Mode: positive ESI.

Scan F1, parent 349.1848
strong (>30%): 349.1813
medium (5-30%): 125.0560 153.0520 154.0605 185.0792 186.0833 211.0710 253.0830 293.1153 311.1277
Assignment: Best ion formula, uncertain: C14H30NaO8+. This ion alone may not settle the call. RT = 138 s

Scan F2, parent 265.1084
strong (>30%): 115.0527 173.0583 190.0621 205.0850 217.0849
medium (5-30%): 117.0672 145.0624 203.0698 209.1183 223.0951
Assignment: Reads as metal adduct ion. (p = 0.55). RT = 183 s

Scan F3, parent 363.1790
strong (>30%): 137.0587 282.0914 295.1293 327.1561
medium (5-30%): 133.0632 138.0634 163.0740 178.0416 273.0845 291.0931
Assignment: Likely Secoisolariciresinol, COc1cc(CC(CO)C(CO)Cc2ccc(O)c(OC)c2)ccc1O or a close isomer (C20H26O6, [M+H]+). (p = 0.89). RT = 177 s.
Possible structures for C20H26O6 [M+H]+ (probability): Secoisolariciresinol, COc1cc(CC(CO)C(CO)Cc2ccc(O)c(OC)c2)ccc1O 0.35; Tetrahydrodehydrodiconiferyl alcohol, COc1cc(CC(CO)c2cc(CCCO)cc(OC)c2O)ccc1O 0.11; COc1cc(CC(CO)C(CO)Cc2ccc(O)c(CO)c2)ccc1O 0.09; Ligraminol E, COc1cc(CC(CO)Oc2ccc(CCCO)cc2OC)ccc1O 0.06; none of these 0.39
Peak formulas, by exact mass: 133.0632 C9H9O+; 137.0587 C8H9O2+; 163.0740 C10H11O2+; 295.1293 C19H19O3+; 327.1561 C20H23O4+

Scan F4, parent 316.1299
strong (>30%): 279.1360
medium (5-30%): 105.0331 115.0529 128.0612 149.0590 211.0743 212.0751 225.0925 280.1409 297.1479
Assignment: Reads as metal adduct ion. (p = 0.56). RT = 162 s

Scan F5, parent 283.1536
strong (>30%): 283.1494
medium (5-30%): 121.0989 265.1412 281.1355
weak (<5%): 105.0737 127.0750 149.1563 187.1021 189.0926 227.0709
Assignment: Best ion formula, uncertain: C15H23O5+. RT = 149 s

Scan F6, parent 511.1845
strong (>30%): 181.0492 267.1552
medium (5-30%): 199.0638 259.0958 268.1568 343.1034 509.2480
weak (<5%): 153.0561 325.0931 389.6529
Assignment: Best ion formula, uncertain: C24H31O12+. A better scan would help confirm this. (p = 0.60). RT = 177 s.
Peak formulas, by exact mass: 181.0492 C9H9O4+; 259.0958 C15H15O4+; 267.1552 C15H23O4+; 325.0931 C15H17O8+; 343.1034 C15H19O9+

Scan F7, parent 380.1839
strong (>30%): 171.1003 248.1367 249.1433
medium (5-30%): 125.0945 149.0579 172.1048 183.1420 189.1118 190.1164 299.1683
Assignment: Best ion formula, uncertain: C18H26N3O6+. A better scan would help confirm this. (p = 0.72). RT = 184 s.
Possible structures for C18H25N3O6 [M+H]+ (probability): CCCCCC(=O)Cc1cnc2ccn(C3OC(CO)C(O)C3O)c(=O)n12 0.29; none of these 0.71
Peak formulas, by exact mass: 125.0945 C8H13O+; 149.0579 C9H9O2+; 171.1003 C9H15O3+; 189.1118 C9H17O4+; 190.1164 C7H16N3O3+; 248.1367 C13H18N3O2+; 249.1433 C10H21N2O5+

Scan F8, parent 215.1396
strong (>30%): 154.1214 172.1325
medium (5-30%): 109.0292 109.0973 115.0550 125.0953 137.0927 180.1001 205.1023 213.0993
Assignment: Best ion formula, uncertain: C10H19N2O3+. (p = 0.68). RT = 154 s.
Peak formulas, by exact mass: 109.0292 C6H5O2+; 115.0550 C9H7+; 125.0953 C8H13O+; 137.0927 C4H13N2O3+; 154.1214 C9H16NO+; 172.1325 C9H18NO2+; 180.1001 C10H14NO2+

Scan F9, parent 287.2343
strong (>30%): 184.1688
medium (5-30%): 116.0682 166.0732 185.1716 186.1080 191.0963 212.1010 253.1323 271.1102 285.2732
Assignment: Best ion formula, uncertain: C15H31N2O3+. (p = 0.58). RT = 192 s.
Possible structures for C15H30N2O3 [M+H]+ (probability): carboxymethyl-dimethyl-[3-(octanoylamino)propyl]azanium, CCCCCCCC(=O)NCCC[N+](C)(C)CC(=O)[O-] 0.38; none of these 0.62
Peak formulas, by exact mass: 116.0682 C5H10NO2+; 184.1688 C11H22NO+

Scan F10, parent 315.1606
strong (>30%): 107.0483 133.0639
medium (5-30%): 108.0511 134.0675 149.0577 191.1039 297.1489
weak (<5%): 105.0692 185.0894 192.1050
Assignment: Best ion formula, uncertain: C19H23O4+. A better scan would help confirm this. (p = 0.82). RT = 191 s.
Possible structures for C19H22O4 [M+H]+ (probability): Platyphyllonol, O=C(CCc1ccc(O)cc1)CC(O)CCc1ccc(O)cc1 0.13; none of these 0.87
Peak formulas, by exact mass: 107.0483 C7H7O+; 133.0639 C9H9O+; 149.0577 C9H9O2+; 191.1039 C12H15O2+; 297.1489 C19H21O3+

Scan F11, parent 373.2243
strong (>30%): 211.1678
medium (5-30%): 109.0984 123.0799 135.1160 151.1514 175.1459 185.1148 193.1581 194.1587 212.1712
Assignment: Tentatively CC1=C(CCC(C)OC2OC(CO)C(O)C(O)C2O)C(C)(C)CC(=O)C1 or a related isomer (C19H32O7, [M+H]+). (p = 0.53). RT = 187 s.
Possible structures for C19H32O7 [M+H]+ (probability): CC1=C(CCC(C)OC2OC(CO)C(O)C(O)C2O)C(C)(C)CC(=O)C1 0.53; none of these 0.47
Peak formulas, by exact mass: 123.0799 C8H11O+; 135.1160 C10H15+; 175.1459 C13H19+; 185.1148 C10H17O3+; 193.1581 C13H21O+; 211.1678 C13H23O2+

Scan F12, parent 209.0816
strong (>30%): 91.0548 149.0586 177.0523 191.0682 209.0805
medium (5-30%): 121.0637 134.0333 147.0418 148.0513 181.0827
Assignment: Tentatively Sinapaldehyde, COc1cc(C=CC=O)cc(OC)c1O (C11H12O4, [M+H]+). (p = 0.58). RT = 181 s.
Possible structures for C11H12O4 [M+H]+ (probability): Sinapaldehyde, COc1cc(C=CC=O)cc(OC)c1O 0.58; none of these 0.42
Peak formulas, by exact mass: 91.0548 C7H7+; 121.0637 C8H9O+; 147.0418 C9H7O2+; 149.0586 C9H9O2+; 177.0523 C10H9O3+; 181.0827 C10H13O3+; 191.0682 C11H11O3+; 209.0805 C11H13O4+ precursor

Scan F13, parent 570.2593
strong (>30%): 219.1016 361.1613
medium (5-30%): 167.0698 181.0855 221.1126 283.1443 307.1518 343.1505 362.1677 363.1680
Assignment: Best ion formula, uncertain: C27H40NO12+. A better scan would help confirm this. (p = 0.74). RT = 173 s.
Peak formulas, by exact mass: 167.0698 C9H11O3+; 181.0855 C10H13O3+; 219.1016 C13H15O3+; 283.1443 C22H19+; 307.1518 C17H23O5+; 343.1505 C20H23O5+; 361.1613 C20H25O6+; 362.1677 C12H28NO11+

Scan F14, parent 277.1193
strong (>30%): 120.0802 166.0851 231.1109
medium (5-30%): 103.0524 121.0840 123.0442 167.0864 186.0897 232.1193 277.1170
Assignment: C14H17N2O4+; most likely C14H16N2O4 as [M+H]+. No structure assigned. (p = 0.83). RT = 155 s.
Peak formulas, by exact mass: 103.0524 C8H7+; 120.0802 C8H10N+; 123.0442 C7H7O2+; 166.0851 C9H12NO2+; 186.0897 C12H12NO+; 231.1109 C13H15N2O2+; 277.1170 C14H17N2O4+ precursor

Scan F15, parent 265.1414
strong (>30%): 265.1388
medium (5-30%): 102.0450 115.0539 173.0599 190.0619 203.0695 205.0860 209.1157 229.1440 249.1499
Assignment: Best ion formula, uncertain: C15H21O4+. A better scan would help confirm this. RT = 186 s

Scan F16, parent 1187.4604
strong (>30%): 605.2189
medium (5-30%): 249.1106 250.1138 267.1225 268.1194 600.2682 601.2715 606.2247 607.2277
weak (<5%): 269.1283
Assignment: The ion is C56H76NaO26+. A better scan would help confirm this. Much of the strong signal is not assigned to this ion. RT = 162 s

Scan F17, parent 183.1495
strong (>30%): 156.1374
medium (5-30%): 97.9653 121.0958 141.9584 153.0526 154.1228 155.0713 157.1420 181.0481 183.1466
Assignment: The ion is C10H19N2O+. A better scan would help confirm this. Much of the strong signal is not assigned to this ion. RT = 193 s

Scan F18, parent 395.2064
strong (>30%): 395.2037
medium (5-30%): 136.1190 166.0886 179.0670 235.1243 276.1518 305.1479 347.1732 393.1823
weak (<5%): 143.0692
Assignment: Best ion formula, uncertain: C19H32NaO7+. This ion alone may not settle the call. RT = 186 s

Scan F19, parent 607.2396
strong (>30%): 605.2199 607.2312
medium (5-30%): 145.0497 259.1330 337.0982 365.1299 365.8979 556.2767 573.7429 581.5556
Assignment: Best ion formula, uncertain: C28H40NaO13+. This ion alone may not settle the call. (p = 0.71). RT = 164 s.
Peak formulas, by exact mass: 145.0497 C6H9O4+; 259.1330 C16H19O3+; 337.0982 C9H21O13+; 607.2312 C28H40NaO13+ precursor

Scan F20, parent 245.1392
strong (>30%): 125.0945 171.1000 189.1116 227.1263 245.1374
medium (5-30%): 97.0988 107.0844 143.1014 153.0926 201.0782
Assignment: The ion is C12H21O5+. (p = 0.96). RT = 178 s.
Peak formulas, by exact mass: 97.0988 C7H13+; 107.0844 C8H11+; 125.0945 C8H13O+; 171.1000 C9H15O3+; 189.1116 C9H17O4+; 227.1263 C12H19O4+; 245.1374 C12H21O5+ precursor

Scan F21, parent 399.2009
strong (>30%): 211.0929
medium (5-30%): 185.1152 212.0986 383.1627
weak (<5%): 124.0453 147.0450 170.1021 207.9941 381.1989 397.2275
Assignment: Best ion formula, uncertain: C18H32NaO8+. This ion alone may not settle the call. (p = 0.86). RT = 185 s.
Peak formulas, by exact mass: 383.1627 C17H28NaO8+

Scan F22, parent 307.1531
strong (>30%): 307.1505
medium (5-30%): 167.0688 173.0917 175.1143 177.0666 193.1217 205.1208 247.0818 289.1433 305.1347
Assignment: Best ion formula, uncertain: C15H24NaO5+. This ion alone may not settle the call. RT = 186 s

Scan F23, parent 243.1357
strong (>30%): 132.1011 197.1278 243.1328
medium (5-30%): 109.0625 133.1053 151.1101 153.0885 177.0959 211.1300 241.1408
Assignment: Best ion formula, uncertain: C11H19N2O4+. (p = 0.63). RT = 144 s.
Possible structures for C11H18N2O4 [M+H]+ (probability): Pyroglutamylleucine, CC(C)CC(NC(=O)C1CCC(=O)N1)C(=O)O 0.31; PyroglutamylIsoleucine, CCC(C)C(NC(=O)C1CCC(=O)N1)C(=O)O 0.11; none of these 0.58
Peak formulas, by exact mass: 109.0625 C7H9O+; 132.1011 C6H14NO2+; 151.1101 C10H15O+; 153.0885 C9H13O2+; 197.1278 C10H17N2O2+; 243.1328 C11H19N2O4+ precursor

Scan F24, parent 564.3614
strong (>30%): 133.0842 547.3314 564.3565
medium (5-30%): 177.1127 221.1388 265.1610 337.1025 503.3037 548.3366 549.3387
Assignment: Likely dodecaethylene glycol, OCCOCCOCCOCCOCCOCCOCCOCCOCCOCCOCCOCCO (C24H50O13, [M+NH4]+). (p = 0.75). RT = 171 s.
Possible structures for C24H50O13 [M+NH4]+ (probability): dodecaethylene glycol, OCCOCCOCCOCCOCCOCCOCCOCCOCCOCCOCCOCCO 0.75; none of these 0.25
Peak formulas, by exact mass: 133.0842 C6H13O3+ (*CCOCCOCCO); 177.1127 C8H17O4+ (*CCOCCOCCOCCO); 221.1388 C10H21O5+ (*CCOCCOCCOCCOCCO); 265.1610 C12H25O6+ (*CCOCCOCCOCCOCCOCCO); 503.3037 C22H47O12+ (*OCCOCCOCCOCCOCCOCCOCCOCCOCCOCCOCCO); 547.3314 C24H51O13+; 564.3565 C24H54NO13+ precursor

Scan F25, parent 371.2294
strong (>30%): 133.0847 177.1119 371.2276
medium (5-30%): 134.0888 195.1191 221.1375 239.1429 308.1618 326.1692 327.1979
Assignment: Best ion formula, uncertain: C16H35O9+. (p = 0.61). RT = 147 s.
Peak formulas, by exact mass: 133.0847 C6H13O3+; 177.1119 C8H17O4+; 221.1375 C10H21O5+; 327.1979 C14H31O8+; 371.2276 C16H35O9+ precursor

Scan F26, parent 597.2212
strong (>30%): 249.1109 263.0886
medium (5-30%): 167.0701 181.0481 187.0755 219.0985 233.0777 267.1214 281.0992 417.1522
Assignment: Best ion formula, uncertain: C28H37O14+. (p = 0.61). RT = 172 s.
Peak formulas, by exact mass: 167.0701 C9H11O3+; 181.0481 C9H9O4+; 187.0755 C12H11O2+; 219.0985 C13H15O3+; 233.0777 C13H13O4+; 249.1109 C14H17O4+; 263.0886 C14H15O5+; 267.1214 C14H19O5+; 281.0992 C14H17O6+; 417.1522 C22H25O8+

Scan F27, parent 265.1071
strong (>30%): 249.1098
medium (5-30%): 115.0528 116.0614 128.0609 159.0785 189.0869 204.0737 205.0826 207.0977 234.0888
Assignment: Best ion formula, uncertain: C14H17O5+. A better scan would help confirm this. RT = 161 s

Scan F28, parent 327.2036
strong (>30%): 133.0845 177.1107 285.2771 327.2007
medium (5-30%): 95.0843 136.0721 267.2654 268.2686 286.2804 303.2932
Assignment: Best ion formula, uncertain: C14H31O8+. A better scan would help confirm this. Much of the strong signal is not assigned to this ion. RT = 139 s

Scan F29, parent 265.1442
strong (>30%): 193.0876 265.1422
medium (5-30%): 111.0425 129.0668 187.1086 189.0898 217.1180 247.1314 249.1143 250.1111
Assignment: Best ion formula, uncertain: C15H21O4+. RT = 150 s

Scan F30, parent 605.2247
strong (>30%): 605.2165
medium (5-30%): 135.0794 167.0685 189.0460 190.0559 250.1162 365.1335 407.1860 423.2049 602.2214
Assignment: Best ion formula, uncertain: C28H38NaO13+. A better scan would help confirm this. (p = 0.67). RT = 163 s.
Possible structures for C28H38O13 [M+Na]+ (probability): Lyoniresinol 9'-glucoside, COc1cc(C2c3c(cc(OC)c(O)c3OC)CC(CO)C2COC2OC(CO)C(O)C(O)C2O)cc(OC)c1O 0.36; none of these 0.64
Peak formulas, by exact mass: 135.0794 C9H11O+; 365.1335 C20H22NaO5+; 605.2165 C28H38NaO13+ precursor

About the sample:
Species: Homo sapiens
Acquired on: maXis
Sample metadata: material: skin swab
Project: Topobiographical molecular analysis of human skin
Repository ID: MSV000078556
